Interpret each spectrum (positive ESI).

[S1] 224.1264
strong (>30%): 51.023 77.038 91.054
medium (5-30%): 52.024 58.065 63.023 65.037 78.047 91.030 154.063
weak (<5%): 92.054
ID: Ion formula probably C12H18NO3+. This scan alone may not settle the call. (p = 0.86). Observed at 0.2 min.
Assigned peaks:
- m/z 154.063 C11H8N+ loss of CH10O3
- m/z 91.054 C7H7+
- m/z 77.038 C6H5+
- m/z 63.023 C5H3+
- m/z 58.065 C3H8N+
- m/z 51.023 C4H3+

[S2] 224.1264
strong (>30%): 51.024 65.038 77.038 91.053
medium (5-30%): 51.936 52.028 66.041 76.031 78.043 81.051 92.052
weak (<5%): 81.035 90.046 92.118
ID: Ion formula probably C12H18NO3+. This scan alone may not settle the call. (p = 0.89). Observed at 0.2 min.
Assigned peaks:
- m/z 91.053 C7H7+
- m/z 77.038 C6H5+
- m/z 65.038 C5H5+
- m/z 51.024 C4H3+

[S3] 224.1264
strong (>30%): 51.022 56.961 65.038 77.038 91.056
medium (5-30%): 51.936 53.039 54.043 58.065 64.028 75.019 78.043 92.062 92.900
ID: The ion is C12H18NO3+. This scan alone may not settle the call. (p = 0.97). Observed at 0.2 min.
Assigned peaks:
- m/z 77.038 C6H5+
- m/z 65.038 C5H5+
- m/z 58.065 C3H8N+
- m/z 53.039 C4H5+
- m/z 51.022 C4H3+

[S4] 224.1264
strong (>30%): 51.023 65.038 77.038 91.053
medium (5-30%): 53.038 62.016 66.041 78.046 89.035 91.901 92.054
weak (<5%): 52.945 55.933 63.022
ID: The ion is C12H18NO3+. This scan alone may not settle the call. (p = 0.97). Observed at 0.2 min.
Assigned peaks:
- m/z 91.053 C7H7+
- m/z 77.038 C6H5+
- m/z 65.038 C5H5+
- m/z 53.038 C4H5+
- m/z 51.023 C4H3+

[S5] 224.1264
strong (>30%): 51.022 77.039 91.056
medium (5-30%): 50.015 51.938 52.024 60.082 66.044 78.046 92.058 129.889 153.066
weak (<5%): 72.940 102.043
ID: The ion is C12H18NO3+. This scan alone may not settle the call. (p = 0.98). Observed at 0.2 min.
Assigned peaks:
- m/z 77.039 C6H5+
- m/z 60.082 C3H10N+
- m/z 51.022 C4H3+

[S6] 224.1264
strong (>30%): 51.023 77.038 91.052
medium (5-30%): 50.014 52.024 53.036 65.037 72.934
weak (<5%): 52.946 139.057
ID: The ion is C12H18NO3+. This scan alone may not settle the call. (p = 0.92). Observed at 0.2 min.
Assigned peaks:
- m/z 91.052 C7H7+
- m/z 77.038 C6H5+
- m/z 65.037 C5H5+
- m/z 51.023 C4H3+

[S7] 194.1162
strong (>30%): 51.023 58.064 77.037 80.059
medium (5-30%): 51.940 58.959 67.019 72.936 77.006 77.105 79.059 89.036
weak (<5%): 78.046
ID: Likely formula C11H15NO2 ([M+H]+, ion C11H16NO2+). (p = 0.88). Observed at 0.3 min.
Assigned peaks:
- m/z 77.037 C6H5+
- m/z 67.019 C4H3O+
- m/z 58.064 C3H8N+
- m/z 51.023 C4H3+
Chance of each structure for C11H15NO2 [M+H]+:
- 3,4-Methylenedioxy-N-methylamphetamine (MDMA), CNC(C)Cc1ccc2c(c1)OCO2: 0.09
- 1,3-Benzodioxolylbutanamine, CCC(N)Cc1ccc2c(c1)OCO2: 0.05
- 2-butan-2-yl-6-(nitrosomethyl)phenol, CCC(C)c1cccc(CN=O)c1O: 0.04
- other: 0.82

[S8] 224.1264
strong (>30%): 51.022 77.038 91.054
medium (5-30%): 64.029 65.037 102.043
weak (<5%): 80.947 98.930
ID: The ion is C12H18NO3+. This scan alone may not settle the call. (p = 0.94). Observed at 0.3 min.
Assigned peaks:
- m/z 91.054 C7H7+
- m/z 77.038 C6H5+
- m/z 65.037 C5H5+
- m/z 51.022 C4H3+

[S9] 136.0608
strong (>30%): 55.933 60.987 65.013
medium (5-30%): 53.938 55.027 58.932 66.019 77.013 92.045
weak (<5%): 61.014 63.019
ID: Ion formula probably C5H6N5+. Some main peaks are unassigned, so the spectrum may be mixed. Observed at 0.4 min.

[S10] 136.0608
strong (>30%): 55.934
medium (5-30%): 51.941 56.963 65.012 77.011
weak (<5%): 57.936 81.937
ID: Ion formula probably C5H6N5+. Some main peaks are unassigned, so the spectrum may be mixed. Observed at 0.4 min.

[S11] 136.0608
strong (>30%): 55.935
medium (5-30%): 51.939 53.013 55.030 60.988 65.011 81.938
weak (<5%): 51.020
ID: Ion formula probably C5H6N5+. Some main peaks are unassigned, so the spectrum may be mixed. Observed at 0.4 min.

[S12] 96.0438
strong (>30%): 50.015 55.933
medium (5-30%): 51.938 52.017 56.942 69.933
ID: Ion formula probably C5H6NO+. Some main peaks are unassigned, so the spectrum may be mixed. Observed at 0.4 min.

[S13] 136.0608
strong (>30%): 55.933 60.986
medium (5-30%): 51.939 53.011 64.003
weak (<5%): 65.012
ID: Ion formula probably C5H6N5+. Some main peaks are unassigned, so the spectrum may be mixed. Observed at 0.5 min.

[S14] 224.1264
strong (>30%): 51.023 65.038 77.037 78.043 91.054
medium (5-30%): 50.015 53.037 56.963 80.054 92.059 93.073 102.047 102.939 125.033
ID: The ion is C12H18NO3+. This scan alone may not settle the call. (p = 0.93). Observed at 0.5 min.
Assigned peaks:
- m/z 91.054 C7H7+
- m/z 77.037 C6H5+
- m/z 65.038 C5H5+
- m/z 53.037 C4H5+
- m/z 51.023 C4H3+

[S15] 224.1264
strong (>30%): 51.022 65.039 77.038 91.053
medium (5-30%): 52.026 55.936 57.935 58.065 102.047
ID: The ion is C12H18NO3+. This scan alone may not settle the call. (p = 0.95). Observed at 0.5 min.
Assigned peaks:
- m/z 91.053 C7H7+
- m/z 77.038 C6H5+
- m/z 65.039 C5H5+
- m/z 58.065 C3H8N+
- m/z 51.022 C4H3+

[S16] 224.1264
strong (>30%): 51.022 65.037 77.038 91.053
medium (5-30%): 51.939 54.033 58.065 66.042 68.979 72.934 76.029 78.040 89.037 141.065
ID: The ion is C12H18NO3+. This scan alone may not settle the call. (p = 0.97). Observed at 0.6 min.
Assigned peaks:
- m/z 91.053 C7H7+
- m/z 89.037 C7H5+
- m/z 77.038 C6H5+
- m/z 65.037 C5H5+
- m/z 58.065 C3H8N+
- m/z 54.033 C3H4N+
- m/z 51.022 C4H3+

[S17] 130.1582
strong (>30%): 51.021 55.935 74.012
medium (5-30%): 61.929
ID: Ion formula probably C8H20N+. This scan alone may not settle the call. Some main peaks are unassigned, so the spectrum may be mixed. Observed at 0.7 min.

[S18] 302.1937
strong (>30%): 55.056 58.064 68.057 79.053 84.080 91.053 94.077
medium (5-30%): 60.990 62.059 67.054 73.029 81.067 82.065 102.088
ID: Likely formula C15H27NO5 ([M+H]+, ion C15H28NO5+). This scan alone may not settle the call. (p = 0.76). Observed at 0.7 min.
Assigned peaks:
- m/z 91.053 C7H7+
- m/z 84.080 C5H10N+
- m/z 82.065 C5H8N+
- m/z 79.053 C6H7+
- m/z 73.029 C3H5O2+
- m/z 67.054 C5H7+
- m/z 62.059 C2H8NO+
- m/z 58.064 C3H8N+
Chance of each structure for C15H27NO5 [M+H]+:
- CC1(C)CC(OC(=O)CCC(=O)O)CC(C)(C)N1CCO: 0.08
- CC1(C)CC(O)CC(C)(C)N1CCOC(=O)CCC(=O)O: 0.03
- other: 0.89

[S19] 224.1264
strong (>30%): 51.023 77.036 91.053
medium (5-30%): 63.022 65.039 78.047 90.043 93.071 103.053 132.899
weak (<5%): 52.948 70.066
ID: The ion is C12H18NO3+. This scan alone may not settle the call. (p = 0.96). Observed at 0.7 min.
Assigned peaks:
- m/z 103.053 C8H7+
- m/z 93.071 C7H9+
- m/z 91.053 C7H7+
- m/z 70.066 C4H8N+
- m/z 65.039 C5H5+
- m/z 63.022 C5H3+
- m/z 51.023 C4H3+

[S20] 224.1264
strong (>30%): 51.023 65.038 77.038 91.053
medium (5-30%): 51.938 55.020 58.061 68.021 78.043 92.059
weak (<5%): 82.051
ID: Ion formula probably C12H18NO3+. This scan alone may not settle the call. (p = 0.75). Observed at 0.8 min.
Assigned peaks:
- m/z 91.053 C7H7+
- m/z 77.038 C6H5+
- m/z 65.038 C5H5+
- m/z 51.023 C4H3+

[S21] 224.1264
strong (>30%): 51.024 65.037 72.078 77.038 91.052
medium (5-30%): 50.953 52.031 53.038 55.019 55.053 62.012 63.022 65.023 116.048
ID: The ion is C12H18NO3+. This scan alone may not settle the call. (p = 0.95). Observed at 0.8 min.
Assigned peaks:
- m/z 116.048 C8H6N+
- m/z 91.052 C7H7+
- m/z 77.038 C6H5+
- m/z 65.037 C5H5+
- m/z 65.023 CH5O3+
- m/z 63.022 C5H3+
- m/z 55.053 C4H7+
- m/z 55.019 C3H3O+
- m/z 53.038 C4H5+
- m/z 51.024 C4H3+

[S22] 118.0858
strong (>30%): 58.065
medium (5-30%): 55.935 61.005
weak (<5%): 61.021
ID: Ion formula probably C5H12NO2+. (p = 0.82). Observed at 0.9 min.
Assigned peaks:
- m/z 58.065 C3H8N+ loss of C2H4O2

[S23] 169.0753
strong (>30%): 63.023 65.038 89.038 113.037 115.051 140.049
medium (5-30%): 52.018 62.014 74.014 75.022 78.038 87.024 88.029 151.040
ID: [M+H]+ of C11H8N2; best candidate, uncertain: Norharman, c1ccc2c(c1)[nH]c1cnccc12. (p = 0.52). Observed at 1.0 min.
Assigned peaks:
- m/z 140.049 C10H6N+ loss of CH3N
- m/z 113.037 C9H5+ loss of C2H4N2
- m/z 89.038 C7H5+ loss of C4H4N2
- m/z 65.038 C5H5+
- m/z 63.023 C5H3+
- m/z 52.018 C3H2N+
Chance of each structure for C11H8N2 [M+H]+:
- Norharman, c1ccc2c(c1)[nH]c1cnccc12: 0.52
- C1=Cc2c[nH]c3cccc(c23)C=N1: 0.04
- other: 0.44

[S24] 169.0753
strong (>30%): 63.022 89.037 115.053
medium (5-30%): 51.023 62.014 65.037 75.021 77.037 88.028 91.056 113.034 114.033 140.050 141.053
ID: [M+H]+ of C11H8N2; best candidate, uncertain: Norharman, c1ccc2c(c1)[nH]c1cnccc12. (p = 0.53). Observed at 1.1 min.
Assigned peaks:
- m/z 140.050 C10H6N+ loss of CH3N
- m/z 115.053 C9H7+ loss of C2H2N2
- m/z 65.037 C5H5+
- m/z 63.022 C5H3+
- m/z 51.023 C4H3+
Chance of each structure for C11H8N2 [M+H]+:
- Norharman, c1ccc2c(c1)[nH]c1cnccc12: 0.53
- C1=Cc2c[nH]c3cccc(c23)C=N1: 0.04
- other: 0.43

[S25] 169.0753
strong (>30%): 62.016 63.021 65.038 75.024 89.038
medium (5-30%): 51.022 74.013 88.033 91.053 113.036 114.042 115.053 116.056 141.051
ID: [M+H]+ of C11H8N2; best candidate, uncertain: Norharman, c1ccc2c(c1)[nH]c1cnccc12. (p = 0.52). Observed at 1.1 min.
Assigned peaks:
- m/z 115.053 C9H7+ loss of C2H2N2
- m/z 91.053 C7H7+ loss of C4H2N2
- m/z 89.038 C7H5+ loss of C4H4N2
- m/z 65.038 C5H5+
- m/z 63.021 C5H3+
- m/z 51.022 C4H3+
Chance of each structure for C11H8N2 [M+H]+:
- Norharman, c1ccc2c(c1)[nH]c1cnccc12: 0.52
- C1=Cc2c[nH]c3cccc(c23)C=N1: 0.04
- other: 0.44

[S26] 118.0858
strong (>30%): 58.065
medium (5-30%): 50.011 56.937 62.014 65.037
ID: Ion formula probably C5H12NO2+. (p = 0.84). Observed at 1.1 min.
Assigned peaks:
- m/z 58.065 C3H8N+ loss of C2H4O2

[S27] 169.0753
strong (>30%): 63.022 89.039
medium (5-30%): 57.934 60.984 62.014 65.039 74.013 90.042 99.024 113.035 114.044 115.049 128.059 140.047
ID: Tentatively Norharman, c1ccc2c(c1)[nH]c1cnccc12 or a related isomer (C11H8N2, [M+H]+). This scan alone may not settle the call. (p = 0.62). Observed at 1.1 min.
Assigned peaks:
- m/z 89.039 C7H5+ loss of C4H4N2
- m/z 65.039 C5H5+
- m/z 63.022 C5H3+

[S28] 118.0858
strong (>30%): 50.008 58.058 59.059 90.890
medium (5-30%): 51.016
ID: The ion is C5H12NO2+. Some main peaks are unassigned, so the spectrum may be mixed. Observed at 1.1 min.

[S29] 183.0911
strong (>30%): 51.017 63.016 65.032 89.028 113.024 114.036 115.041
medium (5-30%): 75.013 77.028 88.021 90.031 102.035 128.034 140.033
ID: Ion formula probably C12H11N2+. This scan alone may not settle the call. Some main peaks are unassigned, so the spectrum may be mixed. Observed at 1.1 min.

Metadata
Sample origin: Antarctic bacteria
MS platform: Agilent QTOF
Medium: ISP4
Treatment: sodium nitroprusside (SNP)
Dataset: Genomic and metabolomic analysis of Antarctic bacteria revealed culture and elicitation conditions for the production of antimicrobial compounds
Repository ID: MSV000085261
